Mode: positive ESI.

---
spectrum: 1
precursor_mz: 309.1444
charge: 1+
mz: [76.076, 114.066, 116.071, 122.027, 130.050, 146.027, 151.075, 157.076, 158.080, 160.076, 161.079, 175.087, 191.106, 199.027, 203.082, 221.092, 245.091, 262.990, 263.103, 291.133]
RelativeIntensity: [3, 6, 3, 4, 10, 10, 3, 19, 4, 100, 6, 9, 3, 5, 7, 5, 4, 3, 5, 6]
ann: [null, null, null, null, "C5H8NO3+", null, null, "C10H9N2+", null, "C10H10NO+", null, "C10H11N2O+", null, null, "C11H11N2O2+", "C11H13N2O3+ (loss of C4H8O2)", null, null, "C13H15N2O4+ (loss of C2H6O)", "C15H19N2O4+ (loss of H2O)"]
Ion C15H21N2O5+, likely [M+H]+ of C15H20N2O5; structure open. RT = 2.0 min

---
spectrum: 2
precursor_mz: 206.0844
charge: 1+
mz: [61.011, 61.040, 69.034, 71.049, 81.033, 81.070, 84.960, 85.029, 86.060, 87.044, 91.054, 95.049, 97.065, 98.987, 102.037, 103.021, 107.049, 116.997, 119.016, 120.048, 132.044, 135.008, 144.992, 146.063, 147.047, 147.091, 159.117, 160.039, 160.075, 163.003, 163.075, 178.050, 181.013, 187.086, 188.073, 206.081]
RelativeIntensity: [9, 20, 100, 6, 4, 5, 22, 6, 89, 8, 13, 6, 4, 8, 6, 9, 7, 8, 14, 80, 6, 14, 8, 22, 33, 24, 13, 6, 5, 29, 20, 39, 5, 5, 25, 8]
ann: ["C2H5S+", null, "C4H5O+", "C4H7O+", "C5H5O+", "C6H9+", null, "C4H5O2+", "C4H8NO+", "C4H7O2+", "C7H7+", "C6H7O+", "C6H9O+", null, "C4H8NS+", "C4H7OS+", "C7H7O+ (loss of CH9NO2S)", null, "C4H7O2S+ (loss of C4H9NO)", "C4H10NOS+ (loss of C4H6O2)", null, null, null, "C6H12NOS+ (loss of C2H4O2)", "C6H11O2S+ (loss of C2H5NO)", null, null, null, null, null, null, null, null, null, null, null]
Ion C8H16NO3S+, likely [M+H]+ of C8H15NO3S; structure open. RT = 1.5 min

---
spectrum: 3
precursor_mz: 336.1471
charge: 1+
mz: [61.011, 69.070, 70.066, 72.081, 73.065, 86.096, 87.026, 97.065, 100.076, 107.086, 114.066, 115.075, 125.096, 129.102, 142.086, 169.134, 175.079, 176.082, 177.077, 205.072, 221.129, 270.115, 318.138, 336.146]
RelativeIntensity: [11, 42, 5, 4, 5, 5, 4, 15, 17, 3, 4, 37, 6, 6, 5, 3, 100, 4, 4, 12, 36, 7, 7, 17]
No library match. Formula candidates: C15H22N5O2S+ (100% of fragment height). Fragments with one fitting formula: 142.086 C7H12NO2+, 129.102 C6H13N2O+, 115.075 C6H11O2+, 100.076 C5H10NO+, 97.065 C6H9O+, 73.065 C4H9O+, 69.070 C5H9+. RT = 1.9 min

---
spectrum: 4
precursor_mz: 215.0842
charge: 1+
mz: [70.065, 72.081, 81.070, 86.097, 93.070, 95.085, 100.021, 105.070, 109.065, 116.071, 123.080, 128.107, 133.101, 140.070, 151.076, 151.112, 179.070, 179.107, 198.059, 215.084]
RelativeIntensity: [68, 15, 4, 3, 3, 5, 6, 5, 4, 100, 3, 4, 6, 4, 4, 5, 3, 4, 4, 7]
ann: ["C4H8N+", "C4H10N+", null, null, null, "C7H11+", "C4H6NS+", "C8H9+", "C7H9O+", "C5H10NO2+ (loss of C4H5NS)", null, null, null, null, "C9H11O2+ (loss of H4N2S)", null, null, null, null, "precursor"]
Tentative composition C9H15N2O2S+. RT = 2.0 min

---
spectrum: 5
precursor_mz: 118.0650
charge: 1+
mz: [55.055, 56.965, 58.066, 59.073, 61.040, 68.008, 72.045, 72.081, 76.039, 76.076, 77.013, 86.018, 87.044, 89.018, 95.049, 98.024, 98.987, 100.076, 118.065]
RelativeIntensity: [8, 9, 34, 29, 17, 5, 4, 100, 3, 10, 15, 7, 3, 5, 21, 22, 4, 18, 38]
Tentative composition C8H8N+. RT = 1.7 min

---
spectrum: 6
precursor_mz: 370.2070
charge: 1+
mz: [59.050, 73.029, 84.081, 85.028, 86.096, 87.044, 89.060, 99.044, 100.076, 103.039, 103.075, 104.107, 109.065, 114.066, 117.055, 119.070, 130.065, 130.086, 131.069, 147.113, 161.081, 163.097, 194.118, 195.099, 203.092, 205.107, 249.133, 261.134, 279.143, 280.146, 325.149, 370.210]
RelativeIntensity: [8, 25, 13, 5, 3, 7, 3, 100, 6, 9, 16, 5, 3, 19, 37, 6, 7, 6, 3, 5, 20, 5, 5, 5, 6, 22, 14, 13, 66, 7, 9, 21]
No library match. Formula candidates: C15H32NO9+ (91% of fragment height). Under C15H32NO9+: peaks explained: 325.149 C13H25O9+, 279.143 C12H23O7+, 261.134 C12H21O6+, 249.133 C11H21O6+, 205.107 C9H17O5+, 203.092 C9H15O5+, 194.118 C11H16NO2+, 163.097 C7H15O4+, 161.081 C7H13O4+, 119.070 C5H11O3+, 117.055 C5H9O3+, 103.075 C5H11O2+, 103.039 C4H7O3+, 99.044 C5H7O2+, 87.044 C4H7O2+, 85.028 C4H5O2+, 73.029 C3H5O2+, 59.050 C3H7O+. Losses from the precursor: C3H9NO2 to 279.143. RT = 2.2 min

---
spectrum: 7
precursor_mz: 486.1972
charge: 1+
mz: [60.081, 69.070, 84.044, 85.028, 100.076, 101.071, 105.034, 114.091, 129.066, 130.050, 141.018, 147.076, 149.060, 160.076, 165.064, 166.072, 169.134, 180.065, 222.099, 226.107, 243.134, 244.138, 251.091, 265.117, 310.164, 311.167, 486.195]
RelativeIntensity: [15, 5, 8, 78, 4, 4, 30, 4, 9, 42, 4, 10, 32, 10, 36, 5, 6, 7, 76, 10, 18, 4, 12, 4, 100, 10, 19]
ann: ["C3H10N+", "C5H9+", "C4H6NO+", "C4H5O2+", "C5H10NO+", null, "C7H5O+", "C6H12NO+", null, "C5H8NO3+", "C6H5O4+", null, "C9H9O2+", "C10H10NO+", null, null, null, "C9H10NO3+", null, "C11H16NO4+", null, null, "C13H15O5+", null, "C16H24NO5+", null, "precursor"]
Tentative composition C22H32NO11+. This scan alone may not settle the call. RT = 1.4 min.
Chance of each structure for C22H31NO11 [M+H]+: 11% C[N+](C)(C)CC(CC(=O)[O-])OC(=O)CCc1cccc(OC2OC(C(=O)O)C(O)C(O)C2O)c1 (in silico); 3% C[N+](C)(C)CC(CC(=O)[O-])OC(=O)CCc1ccccc1OC1OC(C(=O)O)C(O)C(O)C1O (in silico); 86% none of these

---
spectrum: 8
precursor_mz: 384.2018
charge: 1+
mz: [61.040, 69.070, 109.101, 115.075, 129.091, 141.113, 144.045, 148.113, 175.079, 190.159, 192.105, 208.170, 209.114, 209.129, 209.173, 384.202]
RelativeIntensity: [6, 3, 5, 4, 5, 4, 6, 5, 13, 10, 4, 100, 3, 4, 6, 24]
ann: [null, null, "C8H13+", null, "C7H13O2+", null, "C9H6NO+", "C10H14N+", null, "C13H20N+", null, "C13H22NO+", null, null, null, "precursor"]
Tentative composition C19H30NO7+. This ion alone may not settle the call. RT = 1.8 min

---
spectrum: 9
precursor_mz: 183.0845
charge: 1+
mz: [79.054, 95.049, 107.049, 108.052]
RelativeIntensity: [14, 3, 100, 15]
ann: ["C6H7+", null, "C7H7O+ (loss of C3H8S)", null]
Tentative composition C10H15OS+. RT = 1.7 min

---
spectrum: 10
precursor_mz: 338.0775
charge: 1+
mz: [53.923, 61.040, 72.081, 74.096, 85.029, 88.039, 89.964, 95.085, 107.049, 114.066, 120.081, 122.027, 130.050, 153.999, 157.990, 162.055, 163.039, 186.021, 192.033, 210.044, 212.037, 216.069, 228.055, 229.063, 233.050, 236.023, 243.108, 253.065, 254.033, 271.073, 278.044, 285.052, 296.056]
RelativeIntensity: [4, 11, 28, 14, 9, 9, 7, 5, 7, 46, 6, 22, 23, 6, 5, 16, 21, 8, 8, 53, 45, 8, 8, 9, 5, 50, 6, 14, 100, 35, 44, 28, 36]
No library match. No formula scored well. Fragments with one fitting formula: 130.050 C5H8NO3+, 120.081 C8H10N+, 114.066 C4H8N3O+, 107.049 C7H7O+, 88.039 C3H6NO2+, 85.029 C4H5O2+, 74.096 C4H12N+, 72.081 C4H10N+. RT = 1.7 min

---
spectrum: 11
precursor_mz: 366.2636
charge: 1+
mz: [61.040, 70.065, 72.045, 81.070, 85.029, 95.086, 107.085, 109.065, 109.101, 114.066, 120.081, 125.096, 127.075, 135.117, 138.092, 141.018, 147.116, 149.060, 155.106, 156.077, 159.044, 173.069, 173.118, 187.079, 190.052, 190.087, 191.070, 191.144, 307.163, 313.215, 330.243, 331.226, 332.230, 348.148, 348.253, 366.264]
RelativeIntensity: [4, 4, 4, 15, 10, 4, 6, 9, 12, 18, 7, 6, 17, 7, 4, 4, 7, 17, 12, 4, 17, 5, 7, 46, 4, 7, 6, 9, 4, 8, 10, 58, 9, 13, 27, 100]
ann: [null, null, null, "C6H9+", "C4H5O2+", "C7H11+", "C8H11+", "C7H9O+", "C8H13+", null, null, "C8H13O+", "C7H11O2+", "C10H15+", null, "C6H5O4+", "C11H15+", "C9H9O2+", "C9H15O2+", null, "C10H7O2+", null, "C9H17O3+", null, null, null, "C11H11O3+", "C13H19O+", null, "C21H29O2+ (loss of 2 H2O + NH3)", "C21H32NO2+ (loss of 2 H2O)", "C21H31O3+ (loss of H2O + NH3)", null, null, "C21H34NO3+ (loss of H2O)", "precursor"]
Tentative composition C21H36NO4+. RT = 2.0 min

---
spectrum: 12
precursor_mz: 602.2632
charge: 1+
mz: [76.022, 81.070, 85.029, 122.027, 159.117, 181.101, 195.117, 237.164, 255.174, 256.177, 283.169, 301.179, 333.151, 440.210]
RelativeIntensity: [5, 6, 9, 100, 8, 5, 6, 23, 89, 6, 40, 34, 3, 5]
ann: ["C2H6NS+", "C6H9+", "C4H5O2+", "C3H8NO2S+", "C12H15+", "C14H13+", "C15H15+", "C18H21+", "C18H23O+", null, "C19H23O2+", "C19H25O3+", null, "C22H34NO6S+"]
Tentative composition C28H44NO11S+. RT = 2.0 min

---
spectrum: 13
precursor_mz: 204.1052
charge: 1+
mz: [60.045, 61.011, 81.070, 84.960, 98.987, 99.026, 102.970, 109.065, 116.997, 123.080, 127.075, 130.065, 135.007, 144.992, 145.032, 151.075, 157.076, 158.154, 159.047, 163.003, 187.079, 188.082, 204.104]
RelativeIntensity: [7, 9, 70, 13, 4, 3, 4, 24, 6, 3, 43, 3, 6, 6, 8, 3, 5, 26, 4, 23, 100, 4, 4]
ann: ["C2H6NO+", "C2H5S+", "C6H9+", null, null, null, null, "C7H9O+ (loss of C2H9NOS)", null, null, "C7H11O2+ (loss of C2H7NS)", null, null, null, "C6H9O2S+ (loss of C3H9N)", null, null, null, "C7H11O2S+ (loss of C2H7N)", null, "C9H15O2S+ (loss of NH3)", null, "precursor"]
Tentative composition C9H18NO2S+. RT = 1.9 min

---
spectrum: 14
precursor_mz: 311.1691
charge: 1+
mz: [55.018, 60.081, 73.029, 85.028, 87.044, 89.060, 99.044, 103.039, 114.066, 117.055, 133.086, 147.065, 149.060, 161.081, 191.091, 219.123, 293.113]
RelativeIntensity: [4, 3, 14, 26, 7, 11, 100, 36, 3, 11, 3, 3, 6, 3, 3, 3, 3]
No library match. Formula candidates: C13H27O8+ (85% of fragment height). The first would be C13H26O8 as [M+H]+. Under C13H27O8+: fragment formulas: 149.060 C9H9O2+, 117.055 C5H9O3+, 103.039 C4H7O3+, 99.044 C5H7O2+, 89.060 C4H9O2+, 87.044 C4H7O2+, 85.028 C4H5O2+, 73.029 C3H5O2+. RT = 2.2 min

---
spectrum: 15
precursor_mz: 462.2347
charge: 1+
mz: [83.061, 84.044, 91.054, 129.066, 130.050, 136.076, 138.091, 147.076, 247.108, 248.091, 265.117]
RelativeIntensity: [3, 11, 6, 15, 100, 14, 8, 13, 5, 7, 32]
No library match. Formula candidates: C22H32N5O6+ (88% of fragment height). Fragments with one fitting formula: 147.076 C5H11N2O3+, 138.091 C8H12NO+, 136.076 C8H10NO+, 130.050 C5H8NO3+, 129.066 C5H9N2O2+, 91.054 C7H7+, 84.044 C4H6NO+. RT = 1.5 min

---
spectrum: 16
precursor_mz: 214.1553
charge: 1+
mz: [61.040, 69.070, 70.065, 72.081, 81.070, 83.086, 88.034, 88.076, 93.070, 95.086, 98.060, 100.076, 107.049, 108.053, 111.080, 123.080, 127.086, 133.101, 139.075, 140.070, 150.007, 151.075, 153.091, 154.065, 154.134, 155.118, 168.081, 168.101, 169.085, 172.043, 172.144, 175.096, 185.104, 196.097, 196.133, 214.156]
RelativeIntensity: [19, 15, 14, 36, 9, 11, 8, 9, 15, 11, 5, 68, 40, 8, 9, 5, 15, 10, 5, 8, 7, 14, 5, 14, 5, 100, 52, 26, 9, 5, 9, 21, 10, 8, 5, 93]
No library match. No formula scored well. Fragments with one fitting formula: 172.144 C8H18N3O+, 155.118 C8H15N2O+, 154.134 C8H16N3+, 133.101 C10H13+, 127.086 C6H11N2O+, 123.080 C8H11O+, 111.080 C7H11O+, 100.076 C5H10NO+, 95.086 C7H11+, 93.070 C7H9+, 88.076 C4H10NO+, 83.086 C6H11+, 81.070 C6H9+, 72.081 C4H10N+, 70.065 C4H8N+, 69.070 C5H9+. RT = 1.8 min

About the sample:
Species: Homo sapiens
Acquired on: Q Exactive
Material: urine
Method: C18 RP-UHPLC, positive mode, Q Exactive
Title: IIN - Seed Urine Data
